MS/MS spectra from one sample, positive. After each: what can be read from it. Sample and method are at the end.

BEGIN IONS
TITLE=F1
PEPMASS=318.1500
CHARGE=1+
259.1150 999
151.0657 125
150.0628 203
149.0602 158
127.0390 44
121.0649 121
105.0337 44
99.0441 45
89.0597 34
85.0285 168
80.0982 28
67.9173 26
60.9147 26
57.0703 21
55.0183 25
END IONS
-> Low-mass fragments fit 121.0649 C8H9O+, 85.0285 C4H5O2+. RT = 0.8 min

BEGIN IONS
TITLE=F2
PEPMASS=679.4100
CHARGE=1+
539.2812 82
536.3317 90
367.2117 114 C20H31O6+
351.2153 154 C20H31O5+
351.1771 145
335.1836 127
209.0806 83 C11H13O4+
193.0853 102 C11H13O3+
181.0490 98 C9H9O4+
177.1116 102 C8H17O4+ (*CCOCCOCCOCCO)
161.0601 104 C10H9O2+
149.0593 108 C9H9O2+
133.0859 462 C6H13O3+ (*CCOCCOCCO)
117.0905 86 C6H13O2+
89.0599 999 C4H9O2+ (*CCOCCO)
87.0441 144 C4H7O2+
77.9925 67
64.9144 65
50.9277 48
END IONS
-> [M+H]+ of C30H62O16, probably HO-PEG15-OH, OCCOCCOCCOCCOCCOCCOCCOCCOCCOCCOCCOCCOCCOCCOCCO. Class: Organooxygen compounds. Confidence 0.83. RT = 2.5 min.
Possible structures for C30H62O16 [M+H]+ (probability): HO-PEG15-OH, OCCOCCOCCOCCOCCOCCOCCOCCOCCOCCOCCOCCOCCOCCOCCO (0.83); other (0.17)

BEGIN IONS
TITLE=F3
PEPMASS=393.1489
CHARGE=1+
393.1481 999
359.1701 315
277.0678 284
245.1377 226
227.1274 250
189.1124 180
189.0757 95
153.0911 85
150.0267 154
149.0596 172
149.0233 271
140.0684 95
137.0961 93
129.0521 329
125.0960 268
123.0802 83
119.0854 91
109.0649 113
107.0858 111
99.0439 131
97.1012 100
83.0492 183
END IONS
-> Low-mass fragments fit 137.0961 C9H13O+, 125.0960 C8H13O+, 123.0802 C8H11O+, 119.0854 C9H11+, 109.0649 C7H9O+, 107.0858 C8H11+, 99.0439 C5H7O2+, 97.1012 C7H13+, 83.0492 C5H7O+. RT = 2.6 min

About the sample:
Species: Homo sapiens
Acquired on: Q Exactive
Study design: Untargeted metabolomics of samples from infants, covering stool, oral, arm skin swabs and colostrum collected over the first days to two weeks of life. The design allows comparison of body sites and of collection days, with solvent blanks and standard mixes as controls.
Sample: extract: ethanol-water (9:1); material: oral cavity swab; method: C18 reverse phase, positive ESI, Q Exactive; time: day 3
